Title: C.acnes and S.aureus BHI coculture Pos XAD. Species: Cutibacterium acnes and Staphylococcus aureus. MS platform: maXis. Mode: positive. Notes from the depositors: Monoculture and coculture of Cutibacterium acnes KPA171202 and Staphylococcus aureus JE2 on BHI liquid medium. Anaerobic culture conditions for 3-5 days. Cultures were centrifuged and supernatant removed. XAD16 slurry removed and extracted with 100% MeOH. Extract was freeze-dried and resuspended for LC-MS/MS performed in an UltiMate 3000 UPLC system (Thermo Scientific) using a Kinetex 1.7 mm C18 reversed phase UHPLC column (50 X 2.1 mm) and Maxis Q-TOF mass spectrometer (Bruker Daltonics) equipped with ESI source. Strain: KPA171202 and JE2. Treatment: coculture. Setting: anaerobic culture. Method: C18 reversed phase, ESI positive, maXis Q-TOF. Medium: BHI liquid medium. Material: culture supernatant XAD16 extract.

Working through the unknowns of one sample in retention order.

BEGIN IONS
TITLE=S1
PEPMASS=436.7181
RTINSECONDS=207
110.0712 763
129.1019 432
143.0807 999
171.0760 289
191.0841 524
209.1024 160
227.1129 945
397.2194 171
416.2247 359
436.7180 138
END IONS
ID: By mass alone: 143.0807 C6H11N2O2+.

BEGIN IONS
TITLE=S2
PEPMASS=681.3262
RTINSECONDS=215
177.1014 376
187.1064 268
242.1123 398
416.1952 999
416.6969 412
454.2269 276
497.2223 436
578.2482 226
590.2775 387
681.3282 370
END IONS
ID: No confident match or formula.

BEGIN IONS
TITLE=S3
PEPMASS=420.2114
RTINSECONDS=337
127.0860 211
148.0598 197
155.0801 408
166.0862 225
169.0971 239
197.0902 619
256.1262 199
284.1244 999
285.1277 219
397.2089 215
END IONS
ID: No annotation.

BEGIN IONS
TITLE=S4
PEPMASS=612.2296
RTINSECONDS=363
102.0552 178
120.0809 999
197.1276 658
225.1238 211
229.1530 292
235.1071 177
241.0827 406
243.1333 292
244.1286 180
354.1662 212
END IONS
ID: By mass alone: 120.0809 C8H10N+, 102.0552 C4H8NO2+. Commonly read as 120.0809 (phenylalanine immonium), though other structures fit.

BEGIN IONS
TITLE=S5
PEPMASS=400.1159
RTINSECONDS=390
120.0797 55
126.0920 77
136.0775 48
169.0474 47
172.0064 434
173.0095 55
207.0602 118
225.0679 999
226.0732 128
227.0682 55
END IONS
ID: Candidate ion formulas, none certain: C16H22N3O7S+ (82% of fragment height). By mass alone: 120.0797 C8H10N+.

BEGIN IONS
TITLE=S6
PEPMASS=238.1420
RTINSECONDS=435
109.0680 95
120.0816 58
132.0672 42
136.1115 183 C9H14N+
137.1173 41
148.0713 99
178.1221 999 C11H16NO+ loss of C2H4O2
179.1247 54
238.1406 184 precursor
END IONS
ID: Ion C13H20NO3+, likely [M+H]+ of C13H19NO3; structure open. This scan alone may not settle the call.

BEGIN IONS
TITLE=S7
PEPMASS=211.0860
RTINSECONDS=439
154.0750 87
167.0591 90 C11H7N2+ loss of C2H4O
168.0661 99
169.0747 999 C11H9N2+ loss of C2H2O
170.0760 95
183.0531 99
185.0663 90
193.0748 791 C13H9N2+ loss of H2O
194.0780 113
211.0849 840
END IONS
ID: [M+H]+ of C13H10N2O; best candidate, uncertain: 1-acetyl beta carboline, CC(=O)c1nccc2c1[nH]c1ccccc12. This scan alone may not settle the call.
Structure candidates for C13H10N2O [M+H]+, most likely first: 1-acetyl beta carboline, CC(=O)c1nccc2c1[nH]c1ccccc12 (0.68) | 1-(3H-benzo[e]benzimidazol-2-yl)ethanone, CC(=O)c1nc2c(ccc3ccccc32)[nH]1 (0.04) | none of these (0.28)

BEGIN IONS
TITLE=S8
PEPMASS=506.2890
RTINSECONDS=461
136.0708 70
148.0038 999 C2H7NNaO3S+
187.1045 67
188.1425 103 C13H18N+
229.1497 75
277.1141 60
366.2010 58
488.2750 526
489.2871 126 C26H44NNaO4S+•
490.2839 80
END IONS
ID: [M+Na]+ of C26H45NO5S; probably Taurolithocholic acid, CC(CCC(=O)NCCS(=O)(=O)O)C1CCC2C3CCC4CC(O)CCC4(C)C3CCC12C or a near isomer.
Structure candidates for C26H45NO5S [M+Na]+, most likely first: CC(CCC(=O)NCCS(=O)(=O)O)C1CCC2C3C(O)CC4CCCCC4(C)C3CCC12C (0.06) | Taurolithocholic acid, CC(CCC(=O)NCCS(=O)(=O)O)C1CCC2C3CCC4CC(O)CCC4(C)C3CCC12C (0.06) | none of these (0.88)

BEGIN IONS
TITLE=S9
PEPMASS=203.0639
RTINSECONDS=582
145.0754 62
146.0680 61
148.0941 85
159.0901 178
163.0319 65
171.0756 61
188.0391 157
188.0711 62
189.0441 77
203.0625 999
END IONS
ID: Tentative composition C11H11N2S+.
